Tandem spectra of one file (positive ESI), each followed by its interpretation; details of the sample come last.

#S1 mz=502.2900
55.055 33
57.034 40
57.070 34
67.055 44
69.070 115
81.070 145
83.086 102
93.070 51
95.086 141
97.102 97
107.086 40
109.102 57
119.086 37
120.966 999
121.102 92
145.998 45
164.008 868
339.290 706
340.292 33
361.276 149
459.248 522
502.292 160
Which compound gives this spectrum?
Ion formula C23H46NNaO7P+; adduct and structure open. Class: Glycerophospholipids. Confidence 1.00. Observed at 708 s.
Peak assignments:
m/z 57.034 C3H5O+
m/z 67.055 C5H7+
m/z 69.070 C5H9+
m/z 81.070 C6H9+
m/z 83.086 C6H11+
m/z 93.070 C7H9+
m/z 95.086 C7H11+
m/z 97.102 C7H13+
m/z 107.086 C8H11+
m/z 109.102 C8H13+
m/z 121.102 C9H13+
m/z 145.998 C2H6NNaO3P+
m/z 164.008 C2H8NNaO4P+
m/z 339.290 C21H39O3+
m/z 459.248 C21H41NaO7P+
m/z 502.292 C23H46NNaO7P+ precursor

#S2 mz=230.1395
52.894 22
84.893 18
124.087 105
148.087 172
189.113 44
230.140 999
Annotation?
Ion formula C12H16N5+; adduct and structure open. This scan alone may not settle the call. Confidence 0.95. Observed at 524 s.
Peak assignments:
m/z 124.087 C6H10N3+
m/z 148.087 C8H10N3+
m/z 189.113 C10H13N4+
m/z 230.140 C12H16N5+ precursor

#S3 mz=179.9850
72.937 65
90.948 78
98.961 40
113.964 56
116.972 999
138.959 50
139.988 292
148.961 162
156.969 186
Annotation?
Reads as iron adduct ion (FeC5H6N3O+). Confidence 0.97. Observed at 507 s.

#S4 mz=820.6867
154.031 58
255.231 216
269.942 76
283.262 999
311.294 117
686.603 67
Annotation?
Tentatively CCCCCCCCCCCCCCCC(=O)OCCOCCOCCOCCOCCOCCOCCOC(=O)CCCCCCCCCCCCCCC or a related isomer (C46H90O10, [M+NH4]+). Confidence 0.52. Observed at 571 s.
Possible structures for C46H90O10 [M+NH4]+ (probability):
52% CCCCCCCCCCCCCCCC(=O)OCCOCCOCCOCCOCCOCCOCCOC(=O)CCCCCCCCCCCCCCC
48% not listed
Peak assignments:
m/z 255.231 C16H31O2+
m/z 283.262 C18H35O2+
m/z 311.294 C20H39O2+

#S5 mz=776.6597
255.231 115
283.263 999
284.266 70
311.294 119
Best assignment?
Tentative composition C44H90NO9+. Confidence 0.66. Observed at 543 s.
Possible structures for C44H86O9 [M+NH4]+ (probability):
30% CCCCCCCCCCCCCCCC(=O)OCCOCCOCCOCCOCCOCCOC(=O)CCCCCCCCCCCCCCC
70% not listed
Peak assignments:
m/z 255.231 C16H31O2+
m/z 283.263 C18H35O2+
m/z 311.294 C20H39O2+

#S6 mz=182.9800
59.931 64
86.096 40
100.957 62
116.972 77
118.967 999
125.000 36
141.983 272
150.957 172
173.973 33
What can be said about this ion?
Likely inorganic or metal-containing ion. Confidence 0.80. Observed at 534 s.

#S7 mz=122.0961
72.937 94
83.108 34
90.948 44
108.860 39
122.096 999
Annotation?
Tentative composition C8H12N+. This scan alone may not settle the call. Observed at 566 s.

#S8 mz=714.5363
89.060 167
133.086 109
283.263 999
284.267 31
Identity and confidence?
[M+NH4]+ of C36H72O12; probably CCCCCCCCCCCCCCCC(=O)OCCOCCOCCOCCOCCOCCOCCOCCOCCOCCO or a near isomer. Class: Fatty Acyls. Confidence 0.72. Observed at 485 s.
Possible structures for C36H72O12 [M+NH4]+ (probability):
72% CCCCCCCCCCCCCCCC(=O)OCCOCCOCCOCCOCCOCCOCCOCCOCCOCCO
28% not listed
Peak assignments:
m/z 89.060 C4H9O2+
m/z 133.086 C6H13O3+
m/z 283.263 C18H35O2+

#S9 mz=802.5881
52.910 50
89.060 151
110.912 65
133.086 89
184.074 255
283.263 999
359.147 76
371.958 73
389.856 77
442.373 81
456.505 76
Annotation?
Tentatively CCCCCCCCCCCCCCCC(=O)OCCOCCOCCOCCOCCOCCOCCOCCOCCOCCOCCOCCO or a related isomer (C40H80O14, [M+NH4]+). Confidence 0.67. Observed at 482 s.
Possible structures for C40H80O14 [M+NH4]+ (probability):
67% CCCCCCCCCCCCCCCC(=O)OCCOCCOCCOCCOCCOCCOCCOCCOCCOCCOCCOCCO
33% not listed
Peak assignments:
m/z 89.060 C4H9O2+
m/z 133.086 C6H13O3+
m/z 184.074 C9H12O4+•
m/z 283.263 C18H35O2+

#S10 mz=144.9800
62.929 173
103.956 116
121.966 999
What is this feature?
Likely inorganic or metal-containing ion. This scan alone may not settle the call. Confidence 0.77. Observed at 703 s.

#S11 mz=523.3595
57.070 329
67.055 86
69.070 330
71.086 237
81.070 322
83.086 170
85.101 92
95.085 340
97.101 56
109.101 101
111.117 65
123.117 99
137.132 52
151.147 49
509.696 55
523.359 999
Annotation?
Tentative composition C28H52NaO7+. Observed at 506 s.
Peak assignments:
m/z 57.070 C4H9+
m/z 67.055 C5H7+
m/z 69.070 C5H9+
m/z 71.086 C5H11+
m/z 81.070 C6H9+
m/z 83.086 C6H11+
m/z 85.101 C6H13+
m/z 95.085 C7H11+
m/z 97.101 C7H13+
m/z 109.101 C8H13+
m/z 111.117 C8H15+
m/z 123.117 C9H15+
m/z 137.132 C10H17+
m/z 151.147 C11H19+
m/z 523.359 C28H52NaO7+ precursor

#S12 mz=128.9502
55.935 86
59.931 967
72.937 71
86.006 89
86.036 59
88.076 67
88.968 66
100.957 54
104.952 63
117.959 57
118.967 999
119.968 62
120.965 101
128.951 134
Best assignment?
Likely inorganic or metal-containing ion. Confidence 0.80. Observed at 539 s.

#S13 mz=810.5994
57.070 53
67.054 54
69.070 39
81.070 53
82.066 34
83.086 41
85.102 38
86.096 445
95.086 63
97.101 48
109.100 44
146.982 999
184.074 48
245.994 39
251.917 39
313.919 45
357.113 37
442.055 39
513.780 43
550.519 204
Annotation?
Ion formula C46H85NO8P+; adduct and structure open. This scan alone may not settle the call. Much of the strong signal is not assigned to this ion. Observed at 710 s.

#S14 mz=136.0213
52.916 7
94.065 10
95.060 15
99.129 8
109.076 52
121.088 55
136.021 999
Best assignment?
Tentative composition C7H6NS+. Observed at 552 s.

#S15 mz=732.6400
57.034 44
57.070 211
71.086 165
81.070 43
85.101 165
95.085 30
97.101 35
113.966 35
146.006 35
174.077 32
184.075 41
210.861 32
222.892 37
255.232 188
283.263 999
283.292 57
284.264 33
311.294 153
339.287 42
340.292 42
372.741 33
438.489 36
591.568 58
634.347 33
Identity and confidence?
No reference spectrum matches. Tentative formulas, best first: C48H82N3O2+ (59% of fragment height). Assuming C48H82N3O2+: main product ions: 311.294 C20H39O2+, 283.263 C18H35O2+, 255.232 C16H31O2+, 184.075 C12H10NO+, 85.101 C6H13+, 81.070 C6H9+, 71.086 C5H11+, 57.070 C4H9+, 57.034 C3H5O+. Observed at 557 s.

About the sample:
Species: Homo sapiens
Acquired on: Q Exactive
Sample metadata: method: C18 reverse phase, positive mode, Q Exactive; treatment: sleep restriction/sleep loss; extract: ethanol-water (9:1); material: stool; time: visit 2
Dataset: ONR Primary - Stool
